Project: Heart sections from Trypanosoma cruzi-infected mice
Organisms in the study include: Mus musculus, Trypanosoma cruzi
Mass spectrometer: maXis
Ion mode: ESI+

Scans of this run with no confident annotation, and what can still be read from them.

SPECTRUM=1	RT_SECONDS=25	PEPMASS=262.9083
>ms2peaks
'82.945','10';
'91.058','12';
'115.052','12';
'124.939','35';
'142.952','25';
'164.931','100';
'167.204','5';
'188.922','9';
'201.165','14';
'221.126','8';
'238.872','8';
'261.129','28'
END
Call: Likely inorganic or metal-containing ion. Estimated probability 0.80.

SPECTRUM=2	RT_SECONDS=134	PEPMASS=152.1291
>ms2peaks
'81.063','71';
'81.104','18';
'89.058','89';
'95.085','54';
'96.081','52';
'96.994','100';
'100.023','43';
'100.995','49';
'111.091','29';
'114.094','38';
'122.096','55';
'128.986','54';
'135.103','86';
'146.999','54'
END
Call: Mass differences fit NH3 to 135.103. Fragments with one fitting formula: 135.103 C6H15O3+.

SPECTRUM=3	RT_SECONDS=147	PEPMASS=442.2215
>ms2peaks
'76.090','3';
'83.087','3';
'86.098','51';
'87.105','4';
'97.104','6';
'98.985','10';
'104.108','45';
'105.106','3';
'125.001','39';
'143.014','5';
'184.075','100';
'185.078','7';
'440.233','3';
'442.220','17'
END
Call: Peaks explained: 184.075 C5H15NO4P+, 125.001 C2H6O4P+, 104.108 C5H14NO+, 86.098 C5H12N+. Likely formula C18H36NO9P ([M+H]+, ion C18H37NO9P+). Likely class: Glycerophospholipids. Estimated probability 0.86.

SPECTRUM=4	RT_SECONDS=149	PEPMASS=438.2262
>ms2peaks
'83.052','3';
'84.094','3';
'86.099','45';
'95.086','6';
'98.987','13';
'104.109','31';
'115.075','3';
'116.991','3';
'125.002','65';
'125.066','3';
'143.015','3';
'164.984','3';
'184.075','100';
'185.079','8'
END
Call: Fragment formulas: 184.075 C5H15NO4P+, 125.002 C2H6O4P+, 86.099 C5H12N+. Likely formula C19H36NO8P ([M+H]+, ion C19H37NO8P+). Likely class: Glycerophospholipids. Estimated probability 0.85.

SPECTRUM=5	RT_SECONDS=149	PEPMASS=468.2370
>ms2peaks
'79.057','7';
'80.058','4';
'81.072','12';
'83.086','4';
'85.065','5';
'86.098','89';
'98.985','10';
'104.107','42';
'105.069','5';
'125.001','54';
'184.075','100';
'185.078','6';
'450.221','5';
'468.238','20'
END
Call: Assigned ions: 184.075 C5H15NO4P+, 125.001 C2H6O4P+, 104.107 C5H14NO+, 86.098 C5H12N+. Tentatively the lipid LPC 12:2;O2 (C20H38NO9P, [M+H]+). Estimated probability 0.73.

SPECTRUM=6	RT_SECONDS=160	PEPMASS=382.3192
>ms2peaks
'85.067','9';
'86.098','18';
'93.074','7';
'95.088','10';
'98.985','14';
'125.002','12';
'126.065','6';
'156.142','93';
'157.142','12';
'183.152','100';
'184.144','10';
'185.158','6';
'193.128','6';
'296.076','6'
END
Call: Tentative composition C20H40N5O2+. This ion alone may not settle the call. Estimated probability 0.78.

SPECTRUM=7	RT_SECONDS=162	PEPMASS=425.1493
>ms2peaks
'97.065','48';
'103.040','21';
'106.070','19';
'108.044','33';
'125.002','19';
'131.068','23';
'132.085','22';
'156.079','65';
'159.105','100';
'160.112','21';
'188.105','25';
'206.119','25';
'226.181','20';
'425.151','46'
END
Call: Formula candidates: C18H25N4O6S+ (score 0.09, explains 95%).

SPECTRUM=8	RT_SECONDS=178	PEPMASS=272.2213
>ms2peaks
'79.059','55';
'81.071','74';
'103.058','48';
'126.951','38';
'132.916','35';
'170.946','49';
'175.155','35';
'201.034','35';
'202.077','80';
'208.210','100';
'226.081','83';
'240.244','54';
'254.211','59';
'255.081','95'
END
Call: Peaks explained: 208.210 C14H26N+, 81.071 C6H9+. Tentative composition C15H30NO3+. Much of the strong signal is not assigned to this ion.

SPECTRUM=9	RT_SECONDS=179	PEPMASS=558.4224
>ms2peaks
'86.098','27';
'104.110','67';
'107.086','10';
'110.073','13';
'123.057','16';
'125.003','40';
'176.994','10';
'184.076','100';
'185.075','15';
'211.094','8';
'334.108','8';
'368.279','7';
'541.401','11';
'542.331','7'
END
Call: Mass differences fit NH3 to 541.401. Fragments with one fitting formula: 86.098 C5H12N+.

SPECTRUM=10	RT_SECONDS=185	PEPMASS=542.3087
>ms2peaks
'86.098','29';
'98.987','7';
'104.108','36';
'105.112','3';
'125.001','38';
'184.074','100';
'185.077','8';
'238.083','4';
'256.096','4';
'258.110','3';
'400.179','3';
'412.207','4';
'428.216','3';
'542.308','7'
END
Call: Peaks explained: 184.074 C5H15NO4P+, 125.001 C2H6O4P+. Tentatively the lipid PC 16:0;O2 (C24H48NO10P, [M+H]+). Estimated probability 0.52.

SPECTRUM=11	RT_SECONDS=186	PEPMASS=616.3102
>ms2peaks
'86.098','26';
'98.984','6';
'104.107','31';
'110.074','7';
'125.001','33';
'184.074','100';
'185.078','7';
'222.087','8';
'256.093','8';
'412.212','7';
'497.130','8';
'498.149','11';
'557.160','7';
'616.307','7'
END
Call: Fragments with one fitting formula: 104.107 C5H14NO+, 86.098 C5H12N+. Often a marker: 104.107 (choline); isomers are possible.

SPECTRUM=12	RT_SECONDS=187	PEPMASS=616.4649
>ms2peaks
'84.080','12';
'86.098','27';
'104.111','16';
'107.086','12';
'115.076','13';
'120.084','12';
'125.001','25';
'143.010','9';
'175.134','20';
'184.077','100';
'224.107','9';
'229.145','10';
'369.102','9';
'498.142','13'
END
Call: Fragments with one fitting formula: 86.098 C5H12N+. Often a marker: 86.098 (leucine or isoleucine immonium); isomers are possible.

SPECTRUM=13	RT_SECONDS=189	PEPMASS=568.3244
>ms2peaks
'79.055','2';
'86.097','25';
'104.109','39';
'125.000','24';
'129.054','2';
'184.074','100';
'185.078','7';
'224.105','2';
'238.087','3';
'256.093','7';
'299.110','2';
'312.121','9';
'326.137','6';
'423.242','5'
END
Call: Peaks explained: 423.242 C23H35O7+, 326.137 C12H25NO7P+, 184.074 C5H15NO4P+, 125.000 C2H6O4P+, 104.109 C5H14NO+, 86.097 C5H12N+. Tentatively the lipid PC 18:1;O2 (C26H50NO10P, [M+H]+). Estimated probability 0.86.

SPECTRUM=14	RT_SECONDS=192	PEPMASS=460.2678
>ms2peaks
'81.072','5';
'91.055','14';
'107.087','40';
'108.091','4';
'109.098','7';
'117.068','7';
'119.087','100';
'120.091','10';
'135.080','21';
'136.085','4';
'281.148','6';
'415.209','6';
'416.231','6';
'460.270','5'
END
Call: Tentative composition C26H38NO6+. This scan alone may not settle the call. Estimated probability 0.78.

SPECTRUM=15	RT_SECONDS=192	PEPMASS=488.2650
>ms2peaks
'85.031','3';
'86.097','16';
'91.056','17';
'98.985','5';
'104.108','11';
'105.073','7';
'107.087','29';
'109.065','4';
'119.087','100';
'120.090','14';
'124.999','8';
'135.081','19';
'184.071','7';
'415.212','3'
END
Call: Fragments with one fitting formula: 119.087 C9H11+, 104.108 C5H14NO+, 91.056 C7H7+, 86.097 C5H12N+. Often a marker: 91.056 (benzyl or tropylium); isomers are possible.

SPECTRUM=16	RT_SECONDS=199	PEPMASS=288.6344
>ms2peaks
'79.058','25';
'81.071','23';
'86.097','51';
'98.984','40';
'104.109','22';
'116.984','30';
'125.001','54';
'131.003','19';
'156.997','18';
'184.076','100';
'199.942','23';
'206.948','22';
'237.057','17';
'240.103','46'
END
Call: Fragments with one fitting formula: 86.097 C5H12N+.

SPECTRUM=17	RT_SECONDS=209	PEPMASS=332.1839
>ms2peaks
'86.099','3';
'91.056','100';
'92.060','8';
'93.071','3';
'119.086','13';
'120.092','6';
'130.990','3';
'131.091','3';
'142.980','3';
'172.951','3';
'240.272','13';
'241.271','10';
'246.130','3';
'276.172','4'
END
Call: Main product ions: 119.086 C9H11+, 91.056 C7H7+. Tentative composition C19H26NO4+. Estimated probability 0.84.

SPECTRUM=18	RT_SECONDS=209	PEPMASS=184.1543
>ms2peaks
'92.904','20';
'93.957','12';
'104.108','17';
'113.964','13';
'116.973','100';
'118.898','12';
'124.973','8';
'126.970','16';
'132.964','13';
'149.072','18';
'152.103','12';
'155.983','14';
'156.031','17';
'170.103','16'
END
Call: Likely inorganic or metal-containing ion. This scan alone may not settle the call. Estimated probability 0.75.

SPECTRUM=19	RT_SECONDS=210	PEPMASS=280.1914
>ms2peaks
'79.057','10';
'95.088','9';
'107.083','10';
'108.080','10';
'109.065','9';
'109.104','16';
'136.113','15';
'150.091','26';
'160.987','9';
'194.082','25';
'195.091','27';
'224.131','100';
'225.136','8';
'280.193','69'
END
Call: Mass differences fit C4H8 to 224.131. Likely formula C16H25NO3 ([M+H]+, ion C16H26NO3+). Estimated probability 0.80.

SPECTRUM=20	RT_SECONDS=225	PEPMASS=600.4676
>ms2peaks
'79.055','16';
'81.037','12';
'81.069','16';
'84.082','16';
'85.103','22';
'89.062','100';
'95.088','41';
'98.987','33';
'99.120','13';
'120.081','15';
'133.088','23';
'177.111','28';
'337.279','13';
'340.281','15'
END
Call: Fragments: 133.088 C6H13O3+, 95.088 C7H11+, 89.062 C4H9O2+, 85.103 C6H13+, 81.069 C6H9+, 79.055 C6H7+. [M+NH4]+ of C30H62O10; a weak lead is Polidocanol, CCCCCCCCCCCCOCCOCCOCCOCCOCCOCCOCCOCCOCCO or something close to it. Estimated probability 0.56.
Candidates for C30H62O10 [M+NH4]+, with the chance of each: Polidocanol, CCCCCCCCCCCCOCCOCCOCCOCCOCCOCCOCCOCCOCCO, p=56%; CCCCCCCCCCCCC(O)COCCOCCOCCOCCOCCOCCOCCOCCO, p=6%; CCCCCCCCOCCOCCOCCOCCOCCOCCOCCOCCOCCOCCCC, p=4%; CCCCCCOCCOCCOCCOCCOCCOCCOCCOCCOCCOCCCCCC, p=4%; CCCCCCCOCCOCCOCCOCCOCCOCCOCCOCCOCCOCCCCC, p=3%; other, p=27%

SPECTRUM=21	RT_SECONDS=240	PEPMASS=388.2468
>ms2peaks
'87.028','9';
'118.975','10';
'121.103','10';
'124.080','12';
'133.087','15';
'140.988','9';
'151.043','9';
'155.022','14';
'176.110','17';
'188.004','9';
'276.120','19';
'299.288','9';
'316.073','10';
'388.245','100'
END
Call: Fragments with one fitting formula: 121.103 C9H13+.

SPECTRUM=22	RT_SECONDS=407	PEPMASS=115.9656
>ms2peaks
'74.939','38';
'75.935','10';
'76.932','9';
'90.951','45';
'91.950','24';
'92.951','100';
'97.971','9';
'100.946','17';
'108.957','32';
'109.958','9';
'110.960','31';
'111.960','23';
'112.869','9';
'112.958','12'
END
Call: Likely inorganic or metal-containing ion. This scan alone may not settle the call. Estimated probability 0.78.
